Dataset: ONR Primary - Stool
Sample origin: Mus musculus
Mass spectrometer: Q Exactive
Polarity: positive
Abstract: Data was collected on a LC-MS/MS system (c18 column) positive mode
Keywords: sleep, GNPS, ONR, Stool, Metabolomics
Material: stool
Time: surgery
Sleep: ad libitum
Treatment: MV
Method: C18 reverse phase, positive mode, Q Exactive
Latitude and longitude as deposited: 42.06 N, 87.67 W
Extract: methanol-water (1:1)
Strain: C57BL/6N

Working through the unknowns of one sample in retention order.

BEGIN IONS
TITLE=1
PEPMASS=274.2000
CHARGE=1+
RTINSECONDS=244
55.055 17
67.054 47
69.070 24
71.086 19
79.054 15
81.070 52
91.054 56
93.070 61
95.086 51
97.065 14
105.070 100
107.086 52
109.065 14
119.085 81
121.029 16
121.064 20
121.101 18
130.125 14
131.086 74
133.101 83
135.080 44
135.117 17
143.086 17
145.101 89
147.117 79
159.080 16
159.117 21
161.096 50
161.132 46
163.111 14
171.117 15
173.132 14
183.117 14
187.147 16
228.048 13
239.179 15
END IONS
Ion C14H28NO4+, likely [M+H]+ of C14H27NO4; structure open. Estimated probability 0.72.
Peak formulas, by exact mass: 55.055 C4H7+ | 67.054 C5H7+ | 69.070 C5H9+ | 71.086 C5H11+ | 79.054 C6H7+ | 81.070 C6H9+ | 91.054 C7H7+ | 93.070 C7H9+ | 95.086 C7H11+ | 97.065 C6H9O+ | 105.070 C8H9+ | 107.086 C8H11+ | 109.065 C7H9O+ | 119.085 C9H11+ | 121.029 C7H5O2+ | 121.064 C8H9O+ | 121.101 C9H13+ | 131.086 C10H11+ | 133.101 C10H13+ | 135.080 C9H11O+ | 135.117 C10H15+ | 143.086 C11H11+ | 145.101 C11H13+ | 147.117 C11H15+ | 159.117 C12H15+ | 161.096 C11H13O+ | 161.132 C12H17+ | 163.111 C11H15O+ | 171.117 C13H15+ | 173.132 C13H17+

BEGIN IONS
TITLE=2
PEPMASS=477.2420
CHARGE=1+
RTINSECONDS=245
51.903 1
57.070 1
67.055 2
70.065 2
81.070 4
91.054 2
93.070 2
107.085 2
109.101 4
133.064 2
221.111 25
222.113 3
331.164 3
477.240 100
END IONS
By mass alone: 109.101 C8H13+, 107.085 C8H11+, 93.070 C7H9+, 91.054 C7H7+, 81.070 C6H9+, 70.065 C4H8N+, 67.055 C5H7+, 57.070 C4H9+. Formula candidates: C25H37N2O5S+ (95% of fragment height). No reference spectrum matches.

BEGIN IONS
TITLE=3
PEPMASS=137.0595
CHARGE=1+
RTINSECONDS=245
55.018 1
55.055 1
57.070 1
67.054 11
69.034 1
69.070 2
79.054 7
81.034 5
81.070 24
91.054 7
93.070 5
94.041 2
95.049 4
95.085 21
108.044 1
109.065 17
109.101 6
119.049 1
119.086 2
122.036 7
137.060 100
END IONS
Ion C8H9O2+, likely [M+H]+ of C8H8O2; structure open. Estimated probability 0.80.
Peak formulas, by exact mass: 55.018 C3H3O+ (C5H6O lost) | 55.055 C4H7+ (C4H2O2 lost) | 67.054 C5H7+ (C3H2O2 lost) | 69.034 C4H5O+ (C4H4O lost) | 79.054 C6H7+ (C2H2O2 lost) | 81.034 C5H5O+ (C3H4O lost) | 81.070 C6H9+ (C2O2 lost) | 91.054 C7H7+ (CH2O2 lost) | 93.070 C7H9+ (CO2 lost) | 95.049 C6H7O+ (C2H2O lost) | 109.065 C7H9O+ (CO lost) | 119.049 C8H7O+ (H2O lost) | 122.036 C7H6O2+• | 137.060 C8H9O2+ (precursor)

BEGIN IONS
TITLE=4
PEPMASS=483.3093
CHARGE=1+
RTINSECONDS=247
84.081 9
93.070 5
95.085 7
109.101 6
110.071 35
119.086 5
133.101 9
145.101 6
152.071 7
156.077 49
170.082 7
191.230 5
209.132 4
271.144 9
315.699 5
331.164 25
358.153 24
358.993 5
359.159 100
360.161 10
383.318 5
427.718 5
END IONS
Best ion formula, uncertain: C30H43O5+. This ion alone may not settle the call. Much of the strong signal is not assigned to this ion.

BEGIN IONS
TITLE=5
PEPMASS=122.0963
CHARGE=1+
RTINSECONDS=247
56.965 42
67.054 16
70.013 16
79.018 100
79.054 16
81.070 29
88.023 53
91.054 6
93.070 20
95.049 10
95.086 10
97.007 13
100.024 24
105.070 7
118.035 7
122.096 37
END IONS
Ion formula C8H12N+; adduct and structure open. Much of the strong signal is not assigned to this ion.

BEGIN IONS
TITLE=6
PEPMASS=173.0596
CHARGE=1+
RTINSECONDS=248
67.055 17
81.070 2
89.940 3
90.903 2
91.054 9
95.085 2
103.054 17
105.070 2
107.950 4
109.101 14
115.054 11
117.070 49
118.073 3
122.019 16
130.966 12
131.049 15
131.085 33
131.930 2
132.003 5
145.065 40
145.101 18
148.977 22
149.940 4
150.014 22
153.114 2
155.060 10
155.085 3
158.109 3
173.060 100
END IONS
Ion formula C11H9O2+; adduct and structure open.

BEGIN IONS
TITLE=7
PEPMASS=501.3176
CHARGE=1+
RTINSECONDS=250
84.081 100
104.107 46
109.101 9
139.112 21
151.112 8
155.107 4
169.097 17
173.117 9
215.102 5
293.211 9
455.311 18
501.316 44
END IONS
By mass alone: 173.117 C9H17O3+, 169.097 C8H13N2O2+, 151.112 C10H15O+, 139.112 C9H15O+, 109.101 C8H13+, 104.107 C5H14NO+, 84.081 C5H10N+. Often a marker: 104.107 (choline), 84.081 (lysine or pipecolate immonium); isomers are possible. Formula candidates: C25H45N2O8+ (94% of fragment height). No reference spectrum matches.

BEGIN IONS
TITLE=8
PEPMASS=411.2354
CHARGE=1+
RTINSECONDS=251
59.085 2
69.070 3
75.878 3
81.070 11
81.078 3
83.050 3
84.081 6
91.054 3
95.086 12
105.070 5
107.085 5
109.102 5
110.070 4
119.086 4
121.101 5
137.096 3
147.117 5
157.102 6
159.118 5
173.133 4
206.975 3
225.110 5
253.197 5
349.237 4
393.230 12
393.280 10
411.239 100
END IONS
By mass alone: 157.102 C12H13+, 147.117 C11H15+, 121.101 C9H13+, 119.086 C9H11+, 110.070 C5H8N3+, 109.102 C8H13+, 107.085 C8H11+, 105.070 C8H9+, 95.086 C7H11+, 91.054 C7H7+, 84.081 C5H10N+, 83.050 C5H7O+, 81.070 C6H9+, 69.070 C5H9+, 59.085 C4H11+. Often a marker: 110.070 (histidine immonium), 91.054 (benzyl or tropylium), 84.081 (lysine or pipecolate immonium); isomers are possible. No confident formula. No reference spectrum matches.

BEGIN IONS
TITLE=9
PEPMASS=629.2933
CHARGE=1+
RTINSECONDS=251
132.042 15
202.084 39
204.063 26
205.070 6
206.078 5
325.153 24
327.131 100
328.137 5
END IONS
Ion C33H42N4NaO7+, likely [M+Na]+ of C33H42N4O7; structure open. Likely class: Tetrapyrroles and derivatives. Estimated probability 0.73.
Peak formulas, by exact mass: 132.042 C6H7NNaO+ | 202.084 C10H13NNaO2+ | 204.063 C9H11NNaO3+ | 325.153 C17H22N2NaO3+

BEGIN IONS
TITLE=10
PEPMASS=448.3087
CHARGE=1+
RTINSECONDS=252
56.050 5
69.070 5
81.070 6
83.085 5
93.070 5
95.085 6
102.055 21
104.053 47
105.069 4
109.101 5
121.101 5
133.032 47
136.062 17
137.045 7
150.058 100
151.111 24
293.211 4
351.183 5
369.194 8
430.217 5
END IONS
Formula candidates: C23H46NO5S+ (77% of fragment height). The first would be C23H45NO5S as [M+H]+. Under C23H46NO5S+: assigned ions: 151.111 C10H15O+, 150.058 C5H12NO2S+, 137.045 C4H9O5+, 133.032 C5H9O2S+, 121.101 C9H13+, 109.101 C8H13+, 105.069 C8H9+, 104.053 C4H10NS+, 102.055 C4H8NO2+, 95.085 C7H11+, 93.070 C7H9+, 83.085 C6H11+, 81.070 C6H9+, 69.070 C5H9+, 56.050 C3H6N+. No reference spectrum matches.

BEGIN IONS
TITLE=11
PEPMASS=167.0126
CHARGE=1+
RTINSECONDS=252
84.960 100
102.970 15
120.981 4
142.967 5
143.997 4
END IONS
Likely calcium adduct ion: CaC5H7N2O2+. Estimated probability 0.86.

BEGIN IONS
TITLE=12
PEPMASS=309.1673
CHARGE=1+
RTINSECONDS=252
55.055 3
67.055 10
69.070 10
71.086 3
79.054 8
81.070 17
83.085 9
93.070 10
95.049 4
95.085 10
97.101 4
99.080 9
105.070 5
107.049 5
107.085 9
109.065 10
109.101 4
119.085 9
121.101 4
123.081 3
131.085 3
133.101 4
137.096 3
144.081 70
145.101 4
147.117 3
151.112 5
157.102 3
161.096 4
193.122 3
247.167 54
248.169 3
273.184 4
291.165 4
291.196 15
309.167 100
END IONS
Ion C15H26NaO5+, likely [M+Na]+ of C15H26O5; structure open. Estimated probability 0.94.
Peak formulas, by exact mass: 55.055 C4H7+ | 67.055 C5H7+ | 69.070 C5H9+ | 71.086 C5H11+ | 79.054 C6H7+ | 81.070 C6H9+ | 83.085 C6H11+ | 93.070 C7H9+ | 95.049 C6H7O+ | 95.085 C7H11+ | 97.101 C7H13+ | 99.080 C6H11O+ | 105.070 C8H9+ | 107.049 C7H7O+ | 107.085 C8H11+ | 109.065 C7H9O+ | 109.101 C8H13+ | 119.085 C9H11+ | 121.101 C9H13+ | 123.081 C8H11O+ | 131.085 C10H11+ | 133.101 C10H13+ | 137.096 C9H13O+ | 145.101 C11H13+ | 147.117 C11H15+ | 151.112 C10H15O+ | 157.102 C12H13+ | 161.096 C11H13O+ | 193.122 C12H17O2+ | 247.167 C14H24NaO2+ (CH2O3 lost) | 309.167 C15H26NaO5+ (precursor)

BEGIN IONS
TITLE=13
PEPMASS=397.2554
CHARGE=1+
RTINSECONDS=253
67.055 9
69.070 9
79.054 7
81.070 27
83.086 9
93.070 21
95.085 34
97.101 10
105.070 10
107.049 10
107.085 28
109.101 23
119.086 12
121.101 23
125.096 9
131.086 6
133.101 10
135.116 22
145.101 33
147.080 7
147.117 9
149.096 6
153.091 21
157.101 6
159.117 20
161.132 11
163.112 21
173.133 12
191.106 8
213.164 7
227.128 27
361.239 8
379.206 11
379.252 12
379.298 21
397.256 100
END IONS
Best ion formula, uncertain: C20H38NaO6+. This ion alone may not settle the call. Estimated probability 0.80.
Peak formulas, by exact mass: 67.055 C5H7+ | 69.070 C5H9+ | 79.054 C6H7+ | 81.070 C6H9+ | 83.086 C6H11+ | 93.070 C7H9+ | 95.085 C7H11+ | 97.101 C7H13+ | 105.070 C8H9+ | 107.049 C7H7O+ | 107.085 C8H11+ | 109.101 C8H13+ | 119.086 C9H11+ | 121.101 C9H13+ | 125.096 C8H13O+ | 131.086 C10H11+ | 133.101 C10H13+ | 135.116 C10H15+ | 145.101 C11H13+ | 147.080 C10H11O+ | 147.117 C11H15+ | 149.096 C10H13O+ | 153.091 C9H13O2+ | 157.101 C12H13+ | 159.117 C12H15+ | 161.132 C12H17+ | 163.112 C11H15O+ | 173.133 C13H17+ | 191.106 C12H15O2+ | 213.164 C16H21+ | 227.128 C12H19O4+ | 397.256 C20H38NaO6+ (precursor)

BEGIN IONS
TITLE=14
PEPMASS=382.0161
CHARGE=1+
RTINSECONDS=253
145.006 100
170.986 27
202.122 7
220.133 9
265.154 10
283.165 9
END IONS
Likely 5'-Carboxy meloxicam, CN1C(C(=O)Nc2ncc(C(=O)O)s2)=C(O)c2ccccc2S1(=O)=O (C14H11N3O6S2, [M+H]+). Estimated probability 0.81.
Chance of each structure for C14H11N3O6S2 [M+H]+: 0.81 5'-Carboxy meloxicam, CN1C(C(=O)Nc2ncc(C(=O)O)s2)=C(O)c2ccccc2S1(=O)=O | 0.19 not listed
Peak formulas, by exact mass: 145.006 C4H5N2O2S+ from *Nc1ncc(C(=O)O)s1 | 170.986 C5H3N2O3S+ from *C(=O)Nc1ncc(C(=O)O)s1

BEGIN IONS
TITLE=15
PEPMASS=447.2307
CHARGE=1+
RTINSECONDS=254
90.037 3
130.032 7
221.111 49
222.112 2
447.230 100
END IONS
Formula candidates: C24H35N2O4S+ (93% of fragment height). The first would be C24H34N2O4S as [M+H]+. Under C24H35N2O4S+: assigned ions: 221.111 C12H17N2S+, 130.032 C5H8NOS+, 90.037 C3H8NS+. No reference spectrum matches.

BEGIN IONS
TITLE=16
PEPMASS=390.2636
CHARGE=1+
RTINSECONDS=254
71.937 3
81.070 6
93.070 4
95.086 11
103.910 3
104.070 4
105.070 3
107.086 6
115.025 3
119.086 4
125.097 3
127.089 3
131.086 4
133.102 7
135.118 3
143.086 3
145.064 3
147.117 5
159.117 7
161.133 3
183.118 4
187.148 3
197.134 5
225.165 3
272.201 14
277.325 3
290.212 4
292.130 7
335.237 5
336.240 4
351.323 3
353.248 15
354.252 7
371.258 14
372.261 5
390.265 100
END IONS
Best ion formula, uncertain: C23H36NO4+. Estimated probability 0.80.
Peak formulas, by exact mass: 81.070 C6H9+ | 93.070 C7H9+ | 95.086 C7H11+ | 104.070 C4H10NO2+ | 105.070 C8H9+ | 107.086 C8H11+ | 119.086 C9H11+ | 125.097 C8H13O+ | 131.086 C10H11+ | 133.102 C10H13+ | 135.118 C10H15+ | 143.086 C11H11+ | 145.064 C10H9O+ | 147.117 C11H15+ | 159.117 C12H15+ | 161.133 C12H17+ | 187.148 C14H19+ | 272.201 C18H26NO+ | 290.212 C18H28NO2+ | 390.265 C23H36NO4+ (precursor)
